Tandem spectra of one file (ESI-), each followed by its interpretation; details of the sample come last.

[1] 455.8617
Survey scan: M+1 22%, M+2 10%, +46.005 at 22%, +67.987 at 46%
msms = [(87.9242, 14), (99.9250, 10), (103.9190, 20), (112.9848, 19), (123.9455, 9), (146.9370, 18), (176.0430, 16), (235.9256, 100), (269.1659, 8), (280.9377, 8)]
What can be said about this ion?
Likely inorganic or metal-containing ion. Retention 1.2 min. CE 40.

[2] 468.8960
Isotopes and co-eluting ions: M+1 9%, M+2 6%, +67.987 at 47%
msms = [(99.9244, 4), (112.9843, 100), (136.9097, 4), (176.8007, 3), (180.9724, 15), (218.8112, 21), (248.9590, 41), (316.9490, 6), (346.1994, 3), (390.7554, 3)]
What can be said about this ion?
Probably not a sample metabolite as such: salt cluster ion, C7H3O10F6Na3K-. Retention 1.2 min. CE 40.

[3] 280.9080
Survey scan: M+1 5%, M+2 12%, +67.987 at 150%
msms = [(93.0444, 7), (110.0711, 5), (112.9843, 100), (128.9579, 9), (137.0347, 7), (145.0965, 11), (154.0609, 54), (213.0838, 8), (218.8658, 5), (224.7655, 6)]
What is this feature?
Probably not a sample metabolite as such: salt cluster ion, C4H4O8NaK2-. Retention 1.2 min. CE 40.

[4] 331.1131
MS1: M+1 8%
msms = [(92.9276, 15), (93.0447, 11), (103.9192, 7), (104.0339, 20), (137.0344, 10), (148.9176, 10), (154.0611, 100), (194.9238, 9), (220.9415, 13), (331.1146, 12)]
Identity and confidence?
No confident formula. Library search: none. Retention 1.3 min. CE 40.

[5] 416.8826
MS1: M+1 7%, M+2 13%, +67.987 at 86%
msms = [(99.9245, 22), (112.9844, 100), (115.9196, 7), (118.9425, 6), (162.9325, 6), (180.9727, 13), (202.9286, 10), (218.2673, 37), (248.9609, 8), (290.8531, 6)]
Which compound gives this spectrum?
Likely inorganic or metal-containing ion. Retention 1.2 min. CE 40.

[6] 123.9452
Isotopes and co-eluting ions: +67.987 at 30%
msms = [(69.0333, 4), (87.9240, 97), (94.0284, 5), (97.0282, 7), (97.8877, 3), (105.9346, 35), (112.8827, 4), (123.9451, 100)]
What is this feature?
Likely inorganic or metal-containing ion. Retention 0.9 min. CE 40.

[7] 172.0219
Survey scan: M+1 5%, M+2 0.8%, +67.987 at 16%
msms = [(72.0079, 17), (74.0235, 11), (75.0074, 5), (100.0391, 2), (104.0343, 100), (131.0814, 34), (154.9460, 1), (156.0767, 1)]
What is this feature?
No confident formula. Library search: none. Retention 1.2 min. CE 40.

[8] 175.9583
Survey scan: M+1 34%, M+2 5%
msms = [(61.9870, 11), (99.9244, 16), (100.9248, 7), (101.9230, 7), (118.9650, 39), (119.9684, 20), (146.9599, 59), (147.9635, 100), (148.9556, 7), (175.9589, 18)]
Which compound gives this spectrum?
Likely inorganic or metal-containing ion. Retention 1.2 min. CE 40.

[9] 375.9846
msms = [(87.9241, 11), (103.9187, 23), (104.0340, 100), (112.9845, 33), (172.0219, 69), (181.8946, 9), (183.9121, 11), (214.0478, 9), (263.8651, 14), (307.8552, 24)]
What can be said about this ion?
Likely inorganic or metal-containing ion. The spectrum may be mixed. Retention 1.3 min. CE 40.

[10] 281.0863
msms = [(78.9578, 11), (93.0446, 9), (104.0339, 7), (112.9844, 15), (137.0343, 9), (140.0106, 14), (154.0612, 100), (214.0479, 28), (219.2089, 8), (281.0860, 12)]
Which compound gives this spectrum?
No confident formula. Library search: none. The spectrum may be mixed. Retention 1.3 min. CE 40.

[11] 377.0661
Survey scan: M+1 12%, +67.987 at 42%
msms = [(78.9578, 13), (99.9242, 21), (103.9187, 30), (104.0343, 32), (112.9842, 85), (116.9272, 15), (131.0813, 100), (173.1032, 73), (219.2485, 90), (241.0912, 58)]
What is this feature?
No confident formula. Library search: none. Retention 1.3 min. CE 40.

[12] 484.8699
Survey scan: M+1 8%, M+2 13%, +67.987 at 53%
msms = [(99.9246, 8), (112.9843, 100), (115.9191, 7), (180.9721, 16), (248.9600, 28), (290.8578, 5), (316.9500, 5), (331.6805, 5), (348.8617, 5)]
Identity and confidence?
Probably not a sample metabolite as such: salt cluster ion, C7H7O14Na4K2-. Retention 1.2 min. CE 40.

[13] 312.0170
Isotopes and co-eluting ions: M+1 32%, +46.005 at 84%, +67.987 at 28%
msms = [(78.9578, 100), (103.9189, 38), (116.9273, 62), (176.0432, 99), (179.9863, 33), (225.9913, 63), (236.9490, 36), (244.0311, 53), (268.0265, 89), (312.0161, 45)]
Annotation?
Precursor loses CO2 to 268.0265. No confident formula. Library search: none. Retention 1.3 min. CE 40.

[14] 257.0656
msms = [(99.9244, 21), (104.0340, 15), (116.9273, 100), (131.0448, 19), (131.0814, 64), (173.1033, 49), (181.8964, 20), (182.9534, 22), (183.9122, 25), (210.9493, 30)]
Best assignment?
No confident formula. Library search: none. The spectrum may be mixed. Retention 1.3 min. CE 40.

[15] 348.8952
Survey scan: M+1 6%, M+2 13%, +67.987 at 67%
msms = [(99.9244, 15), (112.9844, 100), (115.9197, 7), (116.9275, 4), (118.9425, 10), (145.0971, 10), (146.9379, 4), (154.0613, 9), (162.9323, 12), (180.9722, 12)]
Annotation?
Likely inorganic or metal-containing ion. Retention 1.2 min. CE 40.

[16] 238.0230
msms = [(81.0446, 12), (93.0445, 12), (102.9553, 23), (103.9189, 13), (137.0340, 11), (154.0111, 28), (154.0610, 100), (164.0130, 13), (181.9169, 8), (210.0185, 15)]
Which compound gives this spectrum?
No confident formula. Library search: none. The spectrum may be mixed. Retention 1.2 min. CE 40.

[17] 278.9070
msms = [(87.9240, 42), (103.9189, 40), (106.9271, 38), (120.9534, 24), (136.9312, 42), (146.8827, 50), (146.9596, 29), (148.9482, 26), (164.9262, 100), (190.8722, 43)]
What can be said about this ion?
Likely inorganic or metal-containing ion. The spectrum may be mixed. Retention 1.1 min. CE 40.

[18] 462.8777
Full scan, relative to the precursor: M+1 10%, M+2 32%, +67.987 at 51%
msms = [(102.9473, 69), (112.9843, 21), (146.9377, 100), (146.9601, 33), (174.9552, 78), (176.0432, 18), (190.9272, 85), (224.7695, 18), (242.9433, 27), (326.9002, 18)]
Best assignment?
Likely inorganic or metal-containing ion. Retention 1.2 min. CE 40.

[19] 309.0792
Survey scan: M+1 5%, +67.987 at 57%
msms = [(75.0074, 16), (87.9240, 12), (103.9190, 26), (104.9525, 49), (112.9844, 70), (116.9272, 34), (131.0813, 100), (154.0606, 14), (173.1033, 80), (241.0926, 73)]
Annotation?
No confident formula. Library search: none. Retention 1.2 min. CE 40.

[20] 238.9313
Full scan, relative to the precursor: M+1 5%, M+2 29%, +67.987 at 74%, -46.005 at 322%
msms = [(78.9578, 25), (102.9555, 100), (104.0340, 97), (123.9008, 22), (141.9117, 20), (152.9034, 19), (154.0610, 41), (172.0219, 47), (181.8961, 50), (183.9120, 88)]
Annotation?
Likely inorganic or metal-containing ion. Retention 1.2 min. CE 40.

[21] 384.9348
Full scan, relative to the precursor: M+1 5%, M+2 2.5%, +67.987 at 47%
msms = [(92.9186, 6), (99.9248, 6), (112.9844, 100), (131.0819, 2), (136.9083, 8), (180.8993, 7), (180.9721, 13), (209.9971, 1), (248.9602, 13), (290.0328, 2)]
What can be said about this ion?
Likely inorganic or metal-containing ion. Retention 1.2 min. CE 40.

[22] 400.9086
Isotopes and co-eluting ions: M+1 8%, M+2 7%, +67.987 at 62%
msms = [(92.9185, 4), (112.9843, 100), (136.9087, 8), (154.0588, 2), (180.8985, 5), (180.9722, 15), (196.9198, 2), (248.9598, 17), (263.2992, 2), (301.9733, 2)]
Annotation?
Probably not a sample metabolite as such: salt cluster ion, C6O6F9NaK-. Retention 1.2 min. CE 40.

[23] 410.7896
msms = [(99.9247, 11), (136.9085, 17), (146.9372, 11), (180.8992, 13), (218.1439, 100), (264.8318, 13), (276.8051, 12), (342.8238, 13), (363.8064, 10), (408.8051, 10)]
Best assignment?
Likely inorganic or metal-containing ion. The spectrum may be mixed. Retention 0.9 min. CE 40.

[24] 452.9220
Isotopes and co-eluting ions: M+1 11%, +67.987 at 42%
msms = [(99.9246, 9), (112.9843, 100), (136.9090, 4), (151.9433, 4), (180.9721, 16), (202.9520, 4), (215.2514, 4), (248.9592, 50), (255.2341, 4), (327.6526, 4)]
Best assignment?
Likely inorganic or metal-containing ion. Retention 1.2 min. CE 40.

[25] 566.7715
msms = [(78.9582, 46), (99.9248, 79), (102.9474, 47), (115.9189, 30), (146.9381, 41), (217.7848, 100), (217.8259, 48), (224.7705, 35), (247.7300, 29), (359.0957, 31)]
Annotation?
Likely inorganic or metal-containing ion. Retention 0.8 min. CE 40.

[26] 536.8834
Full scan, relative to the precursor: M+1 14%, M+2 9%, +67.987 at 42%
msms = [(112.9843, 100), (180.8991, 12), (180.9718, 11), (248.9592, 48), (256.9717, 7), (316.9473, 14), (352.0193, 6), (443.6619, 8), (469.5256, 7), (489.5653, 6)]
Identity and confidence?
Likely inorganic or metal-containing ion. Retention 1.2 min. CE 40.

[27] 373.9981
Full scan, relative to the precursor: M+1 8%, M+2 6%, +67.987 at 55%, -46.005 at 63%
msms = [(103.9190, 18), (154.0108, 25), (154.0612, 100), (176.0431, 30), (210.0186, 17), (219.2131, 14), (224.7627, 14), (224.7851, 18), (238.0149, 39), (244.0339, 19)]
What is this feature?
Ranked ion formulas (unconfirmed): C8H14N3O8P2S- (score 0.10, explains 58%). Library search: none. Retention 1.3 min. CE 40.

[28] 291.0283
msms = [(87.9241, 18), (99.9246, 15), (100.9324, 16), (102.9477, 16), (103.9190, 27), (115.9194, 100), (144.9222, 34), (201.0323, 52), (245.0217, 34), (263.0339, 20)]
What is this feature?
Likely inorganic or metal-containing ion. The spectrum may be mixed. Retention 1.2 min. CE 40.

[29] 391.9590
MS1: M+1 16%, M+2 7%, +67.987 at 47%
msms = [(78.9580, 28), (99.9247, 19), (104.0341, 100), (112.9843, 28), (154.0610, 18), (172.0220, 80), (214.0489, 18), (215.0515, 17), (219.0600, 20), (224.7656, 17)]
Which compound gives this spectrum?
No confident formula. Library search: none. Retention 1.3 min. CE 40.

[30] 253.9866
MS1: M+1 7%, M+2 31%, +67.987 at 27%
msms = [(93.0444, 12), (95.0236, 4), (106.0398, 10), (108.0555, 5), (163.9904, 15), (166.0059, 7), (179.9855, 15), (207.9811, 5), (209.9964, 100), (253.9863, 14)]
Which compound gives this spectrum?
Precursor loses CO2 to 209.9964, C2H2O3 to 179.9855. No confident formula. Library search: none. Retention 1.2 min. CE 40.

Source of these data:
Sample origin: Edwardsiella tarda
Mass spectrometer: Agilent 6470A
Strain: ATCC 15947
Time: 5 h
Material: Bacterial cells
Treatment: control (no arginine)
Medium: M9 minimal medium
Sample metadata: sample source: Wild-type
Title: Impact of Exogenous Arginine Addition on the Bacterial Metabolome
